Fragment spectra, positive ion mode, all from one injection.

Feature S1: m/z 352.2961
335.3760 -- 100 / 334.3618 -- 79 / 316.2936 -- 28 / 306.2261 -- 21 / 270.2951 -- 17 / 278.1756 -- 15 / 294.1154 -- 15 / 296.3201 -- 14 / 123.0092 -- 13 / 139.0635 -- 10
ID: Ion formula probably C20H38N3O2+. A better scan would help confirm this. Some main peaks are unassigned, so the spectrum may be mixed. It comes off at 655 s.

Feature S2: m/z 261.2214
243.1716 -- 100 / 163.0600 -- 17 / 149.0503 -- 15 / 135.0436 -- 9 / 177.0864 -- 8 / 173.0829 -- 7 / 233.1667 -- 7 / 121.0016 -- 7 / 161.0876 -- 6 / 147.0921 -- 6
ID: Ion formula C18H29O+; adduct and structure open. A better scan would help confirm this. Some main peaks are unassigned, so the spectrum may be mixed. It comes off at 727 s.

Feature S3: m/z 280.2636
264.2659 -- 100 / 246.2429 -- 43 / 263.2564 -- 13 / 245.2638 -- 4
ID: Ion formula probably C18H34NO+. Some main peaks are unassigned, so the spectrum may be mixed. It comes off at 718 s.

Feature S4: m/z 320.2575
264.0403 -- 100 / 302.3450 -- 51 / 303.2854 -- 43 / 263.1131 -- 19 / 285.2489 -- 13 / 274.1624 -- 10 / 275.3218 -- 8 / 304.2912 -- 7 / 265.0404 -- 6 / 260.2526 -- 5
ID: Ion formula probably C20H34NO2+. A better scan would help confirm this. It comes off at 674 s.

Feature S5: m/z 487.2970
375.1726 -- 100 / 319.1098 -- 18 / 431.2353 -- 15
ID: Tentatively CC(C)(C)c1cc2c(c(C(C)(C)C)c1)OP(=O)(O)Oc1c(cc(C(C)(C)C)cc1C(C)(C)C)C2 (C29H43O4P, [M+H]+). Confidence 0.53. It comes off at 703 s.
Peak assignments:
- 431.2353 C25H36O4P+ (C4H8 lost)
- 375.1726 C21H28O4P+
- 319.1098 C17H20O4P+
Structure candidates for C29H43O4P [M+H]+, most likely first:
- CC(C)(C)c1cc2c(c(C(C)(C)C)c1)OP(=O)(O)Oc1c(cc(C(C)(C)C)cc1C(C)(C)C)C2, p=0.53
- CC(C)(C)c1ccc2c(C(C)(C)C)c1Cc1c(C(C)(C)C)ccc(c1C(C)(C)C)OP(=O)(O)O2, p=0.04
- COP1(=O)Oc2c(cc(C(C)(C)C)cc2C(C)(C)C)-c2cc(C(C)(C)C)cc(C(C)(C)C)c2O1, p=0.04
- CC(C)(C)c1cc2c(c(C(C)(C)C)c1)Cc1c(cc(C(C)(C)C)cc1C(C)(C)C)OP(=O)(O)O2, p=0.04
- not listed, p=0.35

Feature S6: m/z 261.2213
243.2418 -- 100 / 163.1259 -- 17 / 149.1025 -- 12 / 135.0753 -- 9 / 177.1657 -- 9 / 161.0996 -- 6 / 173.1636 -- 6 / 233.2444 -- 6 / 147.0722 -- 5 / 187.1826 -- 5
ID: Ion formula probably C18H29O+. A better scan would help confirm this. Some main peaks are unassigned, so the spectrum may be mixed. It comes off at 660 s.

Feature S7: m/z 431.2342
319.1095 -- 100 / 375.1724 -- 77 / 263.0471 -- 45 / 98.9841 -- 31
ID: Precursor loses C4H8 to 375.1724. Formula candidates: C25H36O4P+ (75% of fragment height). It comes off at 698 s.

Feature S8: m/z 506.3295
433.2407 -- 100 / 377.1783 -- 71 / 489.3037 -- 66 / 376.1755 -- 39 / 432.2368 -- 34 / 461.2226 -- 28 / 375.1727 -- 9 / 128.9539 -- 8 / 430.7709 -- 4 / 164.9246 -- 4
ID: Precursor loses NH3 to 489.3037. Formula candidates: C29H48NO4S+ (40% of fragment height). It comes off at 706 s.

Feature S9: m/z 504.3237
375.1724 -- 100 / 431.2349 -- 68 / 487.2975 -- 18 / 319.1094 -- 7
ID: Ion formula probably C29H47NO4P+. Confidence 0.59. It comes off at 702 s.
Peak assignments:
- 487.2975 C29H44O4P+ (NH3 lost)
- 431.2349 C25H36O4P+ (C4H11N lost)
- 375.1724 C21H28O4P+
- 319.1094 C17H20O4P+
Structure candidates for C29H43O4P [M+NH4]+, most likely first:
- CC(C)(C)c1cc2c(c(C(C)(C)C)c1)OP(=O)(O)Oc1c(cc(C(C)(C)C)cc1C(C)(C)C)C2, p=0.47
- not listed, p=0.53

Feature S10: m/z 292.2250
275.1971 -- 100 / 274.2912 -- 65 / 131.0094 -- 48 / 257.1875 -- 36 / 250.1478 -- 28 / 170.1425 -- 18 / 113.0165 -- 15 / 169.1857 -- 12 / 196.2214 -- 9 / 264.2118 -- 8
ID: Ion formula C16H31NNaO2+; adduct and structure open. Another ion of the same compound would help confirm this. It comes off at 729 s.

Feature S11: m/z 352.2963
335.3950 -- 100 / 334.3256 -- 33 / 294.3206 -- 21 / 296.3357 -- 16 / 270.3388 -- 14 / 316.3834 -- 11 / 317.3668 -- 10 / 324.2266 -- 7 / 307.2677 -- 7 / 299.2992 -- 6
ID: Ion formula probably C20H38N3O2+. A better scan would help confirm this. Some main peaks are unassigned, so the spectrum may be mixed. It comes off at 721 s.

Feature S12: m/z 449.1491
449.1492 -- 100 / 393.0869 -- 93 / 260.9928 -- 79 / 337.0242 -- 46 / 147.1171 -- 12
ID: Precursor loses C4H8 to 393.0869. Formula candidates: C20H25N4O6S+ (93% of fragment height). Top candidate: [M+H]+ of C20H24N4O6S. Under C20H25N4O6S+: assigned ions: 393.0869 C16H17N4O6S+, 337.0242 C12H9N4O6S+, 260.9928 C6H5N4O6S+, 147.1171 C11H15+. It comes off at 725 s.

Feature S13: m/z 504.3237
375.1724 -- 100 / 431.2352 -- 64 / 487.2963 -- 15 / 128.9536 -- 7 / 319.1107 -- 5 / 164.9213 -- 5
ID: Ion formula probably C29H47NO4P+. Confidence 0.59. It comes off at 635 s.
Peak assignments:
- 487.2963 C29H44O4P+ (NH3 lost)
- 431.2352 C25H36O4P+ (C4H11N lost)
- 375.1724 C21H28O4P+
- 319.1107 C17H20O4P+
Structure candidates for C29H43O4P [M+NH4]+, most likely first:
- CC(C)(C)c1cc2c(c(C(C)(C)C)c1)OP(=O)(O)Oc1c(cc(C(C)(C)C)cc1C(C)(C)C)C2, p=0.47
- not listed, p=0.53

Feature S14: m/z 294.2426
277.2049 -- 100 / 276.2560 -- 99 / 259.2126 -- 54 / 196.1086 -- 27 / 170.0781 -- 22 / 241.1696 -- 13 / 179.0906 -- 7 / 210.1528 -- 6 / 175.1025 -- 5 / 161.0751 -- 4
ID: Ion formula C18H32NO2+; adduct and structure open. A better scan would help confirm this. Some main peaks are unassigned, so the spectrum may be mixed. It comes off at 677 s.

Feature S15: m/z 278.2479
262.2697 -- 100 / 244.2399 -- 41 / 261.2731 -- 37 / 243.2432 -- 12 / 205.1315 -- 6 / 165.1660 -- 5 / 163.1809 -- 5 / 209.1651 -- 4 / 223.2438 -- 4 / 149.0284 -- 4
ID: Ion formula C18H32NO+; adduct and structure open. A better scan would help confirm this. Some main peaks are unassigned, so the spectrum may be mixed. It comes off at 710 s.

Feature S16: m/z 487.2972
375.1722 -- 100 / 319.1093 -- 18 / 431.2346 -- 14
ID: Tentatively CC(C)(C)c1cc2c(c(C(C)(C)C)c1)OP(=O)(O)Oc1c(cc(C(C)(C)C)cc1C(C)(C)C)C2 (C29H43O4P, [M+H]+). Confidence 0.53. It comes off at 638 s.
Peak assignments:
- 431.2346 C25H36O4P+ (C4H8 lost)
- 375.1722 C21H28O4P+
- 319.1093 C17H20O4P+
Structure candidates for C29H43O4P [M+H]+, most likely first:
- CC(C)(C)c1cc2c(c(C(C)(C)C)c1)OP(=O)(O)Oc1c(cc(C(C)(C)C)cc1C(C)(C)C)C2, p=0.53
- CC(C)(C)c1ccc2c(C(C)(C)C)c1Cc1c(C(C)(C)C)ccc(c1C(C)(C)C)OP(=O)(O)O2, p=0.04
- COP1(=O)Oc2c(cc(C(C)(C)C)cc2C(C)(C)C)-c2cc(C(C)(C)C)cc(C(C)(C)C)c2O1, p=0.04
- CC(C)(C)c1cc2c(c(C(C)(C)C)c1)Cc1c(cc(C(C)(C)C)cc1C(C)(C)C)OP(=O)(O)O2, p=0.04
- not listed, p=0.35

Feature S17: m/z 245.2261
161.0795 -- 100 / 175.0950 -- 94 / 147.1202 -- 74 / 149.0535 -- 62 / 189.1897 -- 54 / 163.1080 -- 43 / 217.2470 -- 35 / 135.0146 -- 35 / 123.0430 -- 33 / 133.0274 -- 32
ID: Ion formula probably C18H29+. A better scan would help confirm this. Some main peaks are unassigned, so the spectrum may be mixed. It comes off at 692 s.

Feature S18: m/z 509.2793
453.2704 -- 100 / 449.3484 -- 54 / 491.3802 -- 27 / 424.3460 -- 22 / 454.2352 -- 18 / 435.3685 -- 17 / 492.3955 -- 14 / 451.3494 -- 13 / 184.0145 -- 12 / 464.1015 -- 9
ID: Ion formula C29H43NaO4P+; adduct and structure open. Another ion of the same compound would help confirm this. It comes off at 671 s.

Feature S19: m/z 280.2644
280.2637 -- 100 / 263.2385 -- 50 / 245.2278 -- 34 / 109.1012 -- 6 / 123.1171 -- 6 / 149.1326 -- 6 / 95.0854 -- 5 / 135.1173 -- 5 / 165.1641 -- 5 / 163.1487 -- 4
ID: Ion formula C18H34NO+; adduct and structure open. Class: Fatty Acyls. Confidence 1.00. It comes off at 653 s.
Peak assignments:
- 280.2637 precursor
- 245.2278 C18H29+ (H2O + NH3 lost)
- 165.1641 C12H21+
- 163.1487 C12H19+
- 149.1326 C11H17+
- 135.1173 C10H15+
- 123.1171 C9H15+
- 109.1012 C8H13+
- 95.0854 C7H11+

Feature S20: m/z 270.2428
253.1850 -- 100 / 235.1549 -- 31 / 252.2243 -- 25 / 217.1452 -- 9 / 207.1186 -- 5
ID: Ion formula probably C16H32NO2+. A better scan would help confirm this. Some main peaks are unassigned, so the spectrum may be mixed. It comes off at 712 s.

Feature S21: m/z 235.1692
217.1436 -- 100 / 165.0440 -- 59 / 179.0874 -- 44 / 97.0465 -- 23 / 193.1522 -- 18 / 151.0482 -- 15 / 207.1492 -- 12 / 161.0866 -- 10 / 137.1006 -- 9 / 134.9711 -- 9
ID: Ion formula C15H23O2+; adduct and structure open. A better scan would help confirm this. Some main peaks are unassigned, so the spectrum may be mixed. It comes off at 706 s.

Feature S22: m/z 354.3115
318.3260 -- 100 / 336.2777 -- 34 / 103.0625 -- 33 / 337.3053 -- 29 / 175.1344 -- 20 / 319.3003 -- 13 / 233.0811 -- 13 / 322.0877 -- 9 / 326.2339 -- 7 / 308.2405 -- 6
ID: Reads as siloxane background ion. A better scan would help confirm this. Confidence 0.93. It comes off at 711 s.

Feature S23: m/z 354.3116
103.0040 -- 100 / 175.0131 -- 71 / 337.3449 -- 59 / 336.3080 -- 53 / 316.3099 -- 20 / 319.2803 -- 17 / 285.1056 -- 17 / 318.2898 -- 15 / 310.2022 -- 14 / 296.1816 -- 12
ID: Reads as siloxane background ion. A better scan would help confirm this. Confidence 0.93. It comes off at 644 s.

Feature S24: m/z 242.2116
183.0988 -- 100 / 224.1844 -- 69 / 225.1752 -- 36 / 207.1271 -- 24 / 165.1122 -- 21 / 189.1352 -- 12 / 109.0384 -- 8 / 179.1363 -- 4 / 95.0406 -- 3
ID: Ion formula C14H28NO2+; adduct and structure open. A better scan would help confirm this. Some main peaks are unassigned, so the spectrum may be mixed. It comes off at 713 s.

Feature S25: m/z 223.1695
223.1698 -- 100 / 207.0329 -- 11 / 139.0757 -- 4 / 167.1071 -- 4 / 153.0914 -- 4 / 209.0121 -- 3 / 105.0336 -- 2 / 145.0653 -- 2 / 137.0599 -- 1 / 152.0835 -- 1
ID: Reads as siloxane background ion. Confidence 0.95. It comes off at 719 s.

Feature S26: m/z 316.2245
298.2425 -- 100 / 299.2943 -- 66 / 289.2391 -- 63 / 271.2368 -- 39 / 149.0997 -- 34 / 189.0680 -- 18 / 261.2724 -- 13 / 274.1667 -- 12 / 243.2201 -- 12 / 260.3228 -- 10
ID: Ion formula C18H31NNaO2+; adduct and structure open. Another ion of the same compound would help confirm this. Some main peaks are unassigned, so the spectrum may be mixed. It comes off at 673 s.

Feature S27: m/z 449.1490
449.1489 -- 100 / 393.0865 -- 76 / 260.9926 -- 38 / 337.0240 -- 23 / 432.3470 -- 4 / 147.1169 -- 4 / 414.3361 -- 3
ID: Precursor loses C4H8 to 393.0865. Formula candidates: C20H25N4O6S+ (73% of fragment height); C19H31O8P2+ (76% of fragment height); C24H27NaO5P+ (76% of fragment height). It comes off at 660 s.

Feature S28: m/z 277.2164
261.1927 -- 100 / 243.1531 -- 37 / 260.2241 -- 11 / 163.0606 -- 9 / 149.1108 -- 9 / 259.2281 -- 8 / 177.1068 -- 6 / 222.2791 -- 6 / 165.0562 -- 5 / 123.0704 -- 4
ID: Ion formula probably C18H29O2+. A better scan would help confirm this. Some main peaks are unassigned, so the spectrum may be mixed. It comes off at 670 s.

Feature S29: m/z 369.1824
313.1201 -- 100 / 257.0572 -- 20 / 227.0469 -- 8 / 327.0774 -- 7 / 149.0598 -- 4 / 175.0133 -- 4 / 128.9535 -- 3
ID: Ion formula probably C21H25N2O4+. A better scan would help confirm this. It comes off at 662 s.

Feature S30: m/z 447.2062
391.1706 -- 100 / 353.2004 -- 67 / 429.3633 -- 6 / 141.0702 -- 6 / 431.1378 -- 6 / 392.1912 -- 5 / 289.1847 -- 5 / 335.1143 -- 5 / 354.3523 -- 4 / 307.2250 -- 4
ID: Small ions: 141.0702 C11H9+. Formula candidates: C22H31N4O4S+ (58% of fragment height). It comes off at 651 s.

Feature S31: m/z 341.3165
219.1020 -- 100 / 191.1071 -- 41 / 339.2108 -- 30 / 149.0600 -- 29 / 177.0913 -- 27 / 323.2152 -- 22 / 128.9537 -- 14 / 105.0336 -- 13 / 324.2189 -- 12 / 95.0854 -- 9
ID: Ion formula probably C20H41N2O2+. A better scan would help confirm this. It comes off at 648 s.

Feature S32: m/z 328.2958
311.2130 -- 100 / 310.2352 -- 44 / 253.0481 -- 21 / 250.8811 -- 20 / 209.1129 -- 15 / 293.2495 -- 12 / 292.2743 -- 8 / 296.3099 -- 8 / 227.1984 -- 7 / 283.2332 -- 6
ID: Ion formula probably C18H38N3O2+. A better scan would help confirm this. Some main peaks are unassigned, so the spectrum may be mixed. It comes off at 730 s.

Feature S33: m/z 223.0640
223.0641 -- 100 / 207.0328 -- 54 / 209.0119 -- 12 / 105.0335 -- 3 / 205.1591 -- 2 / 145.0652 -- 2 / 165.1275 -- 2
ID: Reads as siloxane background ion. Confidence 0.95. It comes off at 632 s.

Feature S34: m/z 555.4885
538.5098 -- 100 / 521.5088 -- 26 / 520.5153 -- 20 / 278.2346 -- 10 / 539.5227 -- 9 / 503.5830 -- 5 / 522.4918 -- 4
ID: Ion formula probably C36H63N2O2+. A better scan would help confirm this. Some main peaks are unassigned, so the spectrum may be mixed. It comes off at 681 s.

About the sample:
Source: Homo sapiens
Mass spectrometer: LTQ Orbitrap Velos
Sample: material: Calu-3 2B4 cells; method: lipidomics, positive mode; treatment: mock infection; time: 12 hours
Project: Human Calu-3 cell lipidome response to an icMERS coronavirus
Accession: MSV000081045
